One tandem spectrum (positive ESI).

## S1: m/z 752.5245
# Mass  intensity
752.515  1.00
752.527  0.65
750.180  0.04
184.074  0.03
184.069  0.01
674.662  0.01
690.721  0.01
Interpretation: Best ion formula, uncertain: C42H75NO8P+. Elutes at 6.8 min.

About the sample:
Organism: Homo sapiens
Preparation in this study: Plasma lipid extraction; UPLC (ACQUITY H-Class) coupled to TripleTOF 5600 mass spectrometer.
Material: plasma
Clinical group: cervical cancer
Project: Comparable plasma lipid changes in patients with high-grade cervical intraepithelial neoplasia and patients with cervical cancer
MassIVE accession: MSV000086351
